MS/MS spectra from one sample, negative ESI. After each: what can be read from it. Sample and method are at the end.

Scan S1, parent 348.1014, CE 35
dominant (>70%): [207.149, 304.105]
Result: Tentative composition C16H18N3O4S-. A better scan would help confirm this. Some main peaks are unassigned, so the spectrum may be mixed. It comes off at 29.0 min.

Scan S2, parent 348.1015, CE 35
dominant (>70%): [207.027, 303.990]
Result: [M-H]- of C16H19N3O4S; a weak lead is Ampicillin, CC1(C)SC2C(NC(=O)C(N)c3ccccc3)C(=O)N2C1C(=O)O or something close to it. A better scan would help confirm this. It comes off at 29.0 min.
Candidates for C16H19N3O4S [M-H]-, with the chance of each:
Ampicillin, CC1(C)SC2C(NC(=O)C(N)c3ccccc3)C(=O)N2C1C(=O)O: 0.68
Penicillin T, CC1(C)SC2C(NC(=O)Cc3ccc(N)cc3)C(=O)N2C1C(=O)O: 0.03
something else: 0.29

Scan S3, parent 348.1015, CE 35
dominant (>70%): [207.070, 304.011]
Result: Tentative composition C16H18N3O4S-. A better scan would help confirm this. It comes off at 29.0 min.

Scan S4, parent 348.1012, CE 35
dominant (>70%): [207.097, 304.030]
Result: [M-H]- of C16H19N3O4S; a weak lead is Ampicillin, CC1(C)SC2C(NC(=O)C(N)c3ccccc3)C(=O)N2C1C(=O)O or something close to it. A better scan would help confirm this. It comes off at 29.1 min.
Candidates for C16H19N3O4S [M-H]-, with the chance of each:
Ampicillin, CC1(C)SC2C(NC(=O)C(N)c3ccccc3)C(=O)N2C1C(=O)O: 0.68
Penicillin T, CC1(C)SC2C(NC(=O)Cc3ccc(N)cc3)C(=O)N2C1C(=O)O: 0.03
something else: 0.29

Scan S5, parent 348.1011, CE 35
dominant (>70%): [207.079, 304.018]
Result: Tentative composition C16H18N3O4S-. A better scan would help confirm this. It comes off at 29.1 min.

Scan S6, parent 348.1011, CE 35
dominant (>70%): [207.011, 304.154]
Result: [M-H]- of C16H19N3O4S; a weak lead is Ampicillin, CC1(C)SC2C(NC(=O)C(N)c3ccccc3)C(=O)N2C1C(=O)O or something close to it. A better scan would help confirm this. It comes off at 29.1 min.
Candidates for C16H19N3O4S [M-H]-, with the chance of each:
Ampicillin, CC1(C)SC2C(NC(=O)C(N)c3ccccc3)C(=O)N2C1C(=O)O: 0.68
Penicillin T, CC1(C)SC2C(NC(=O)Cc3ccc(N)cc3)C(=O)N2C1C(=O)O: 0.03
something else: 0.29

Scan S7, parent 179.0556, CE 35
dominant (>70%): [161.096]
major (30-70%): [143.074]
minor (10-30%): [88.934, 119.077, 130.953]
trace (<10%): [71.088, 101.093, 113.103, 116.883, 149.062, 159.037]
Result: Tentative composition C6H11O6-. This ion alone may not settle the call. Some main peaks are unassigned, so the spectrum may be mixed. It comes off at 29.3 min.

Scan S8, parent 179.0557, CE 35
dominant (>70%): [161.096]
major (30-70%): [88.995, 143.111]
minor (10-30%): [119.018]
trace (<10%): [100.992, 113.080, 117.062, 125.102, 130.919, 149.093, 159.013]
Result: Tentative composition C6H11O6-. This ion alone may not settle the call. Some main peaks are unassigned, so the spectrum may be mixed. It comes off at 29.3 min.

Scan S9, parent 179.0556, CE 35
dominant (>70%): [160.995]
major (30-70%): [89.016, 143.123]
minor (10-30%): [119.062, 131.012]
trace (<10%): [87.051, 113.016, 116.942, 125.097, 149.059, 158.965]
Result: Tentative composition C6H11O6-. This ion alone may not settle the call. Some main peaks are unassigned, so the spectrum may be mixed. It comes off at 29.4 min.

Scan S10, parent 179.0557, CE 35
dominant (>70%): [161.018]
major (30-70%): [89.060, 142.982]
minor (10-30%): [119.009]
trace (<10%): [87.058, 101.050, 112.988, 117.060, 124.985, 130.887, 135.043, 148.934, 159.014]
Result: Tentative composition C6H11O6-. This ion alone may not settle the call. Some main peaks are unassigned, so the spectrum may be mixed. It comes off at 29.4 min.

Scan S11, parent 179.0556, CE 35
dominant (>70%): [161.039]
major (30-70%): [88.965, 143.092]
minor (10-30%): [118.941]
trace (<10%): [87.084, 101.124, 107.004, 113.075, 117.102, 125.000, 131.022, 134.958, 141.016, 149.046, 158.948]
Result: Tentative composition C6H11O6-. This ion alone may not settle the call. Some main peaks are unassigned, so the spectrum may be mixed. It comes off at 29.4 min.

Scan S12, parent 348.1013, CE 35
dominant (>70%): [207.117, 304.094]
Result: Tentative composition C16H18N3O4S-. A better scan would help confirm this. Some main peaks are unassigned, so the spectrum may be mixed. It comes off at 29.5 min.

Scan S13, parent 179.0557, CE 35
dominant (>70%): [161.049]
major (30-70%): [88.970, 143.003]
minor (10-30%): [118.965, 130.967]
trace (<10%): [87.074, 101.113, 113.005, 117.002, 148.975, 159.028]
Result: Tentative composition C6H11O6-. This ion alone may not settle the call. Some main peaks are unassigned, so the spectrum may be mixed. It comes off at 29.5 min.

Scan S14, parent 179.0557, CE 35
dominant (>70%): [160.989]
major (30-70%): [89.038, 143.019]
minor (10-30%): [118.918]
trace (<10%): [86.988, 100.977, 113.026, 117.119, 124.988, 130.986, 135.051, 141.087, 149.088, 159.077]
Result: Tentative composition C6H11O6-. This ion alone may not settle the call. Some main peaks are unassigned, so the spectrum may be mixed. It comes off at 29.5 min.

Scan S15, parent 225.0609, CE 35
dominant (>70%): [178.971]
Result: Tentative composition C7H13O8-. A better scan would help confirm this. Some main peaks are unassigned, so the spectrum may be mixed. It comes off at 29.5 min.

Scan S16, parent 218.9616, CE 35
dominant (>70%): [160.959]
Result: Ion formula C8H5Cl2O3-; adduct and structure open. A better scan would help confirm this. Some main peaks are unassigned, so the spectrum may be mixed. It comes off at 29.5 min.

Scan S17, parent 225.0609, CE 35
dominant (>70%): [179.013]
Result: Tentative composition C7H13O8-. A better scan would help confirm this. Some main peaks are unassigned, so the spectrum may be mixed. It comes off at 29.6 min.

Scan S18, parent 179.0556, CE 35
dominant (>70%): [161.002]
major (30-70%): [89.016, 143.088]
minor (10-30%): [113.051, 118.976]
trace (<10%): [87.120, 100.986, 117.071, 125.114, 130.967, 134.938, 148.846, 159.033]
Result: Tentative composition C6H11O6-. This ion alone may not settle the call. Some main peaks are unassigned, so the spectrum may be mixed. It comes off at 29.6 min.

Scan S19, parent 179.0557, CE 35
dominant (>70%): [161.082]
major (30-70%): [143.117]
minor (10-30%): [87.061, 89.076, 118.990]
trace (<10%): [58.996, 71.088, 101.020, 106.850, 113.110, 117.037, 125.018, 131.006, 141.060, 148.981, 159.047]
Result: Tentative composition C6H11O6-. This ion alone may not settle the call. Some main peaks are unassigned, so the spectrum may be mixed. It comes off at 29.6 min.

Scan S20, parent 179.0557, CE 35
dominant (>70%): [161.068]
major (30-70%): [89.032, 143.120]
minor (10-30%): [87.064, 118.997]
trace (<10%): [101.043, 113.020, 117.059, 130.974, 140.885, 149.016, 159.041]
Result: Tentative composition C6H11O6-. This ion alone may not settle the call. Some main peaks are unassigned, so the spectrum may be mixed. It comes off at 29.6 min.

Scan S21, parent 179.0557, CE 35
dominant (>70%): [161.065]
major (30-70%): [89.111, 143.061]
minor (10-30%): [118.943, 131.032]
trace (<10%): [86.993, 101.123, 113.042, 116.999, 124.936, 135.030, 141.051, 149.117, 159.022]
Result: Tentative composition C6H11O6-. This ion alone may not settle the call. Some main peaks are unassigned, so the spectrum may be mixed. It comes off at 29.7 min.

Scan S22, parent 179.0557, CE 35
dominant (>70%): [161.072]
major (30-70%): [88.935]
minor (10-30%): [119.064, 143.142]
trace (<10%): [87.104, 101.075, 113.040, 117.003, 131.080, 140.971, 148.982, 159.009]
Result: Tentative composition C6H11O6-. This ion alone may not settle the call. Some main peaks are unassigned, so the spectrum may be mixed. It comes off at 29.7 min.

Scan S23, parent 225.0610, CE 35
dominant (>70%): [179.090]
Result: Tentative composition C7H13O8-. A better scan would help confirm this. Some main peaks are unassigned, so the spectrum may be mixed. It comes off at 29.7 min.

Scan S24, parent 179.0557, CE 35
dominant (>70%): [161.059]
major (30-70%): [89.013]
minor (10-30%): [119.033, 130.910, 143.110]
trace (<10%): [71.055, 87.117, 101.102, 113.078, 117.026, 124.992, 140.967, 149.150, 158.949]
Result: Tentative composition C6H11O6-. This ion alone may not settle the call. Some main peaks are unassigned, so the spectrum may be mixed. It comes off at 29.7 min.

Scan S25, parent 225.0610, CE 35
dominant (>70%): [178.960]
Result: Tentative composition C7H13O8-. A better scan would help confirm this. Some main peaks are unassigned, so the spectrum may be mixed. It comes off at 29.7 min.

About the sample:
Listed for the study as a whole: Jatropha curcas, blank sample
Acquired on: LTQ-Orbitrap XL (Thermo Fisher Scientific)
Sample metadata: isolate: KDRI2022_SE15_JC0002; tissue: fruit; organism: Jatropha curcas; dev stage: stage 2
Data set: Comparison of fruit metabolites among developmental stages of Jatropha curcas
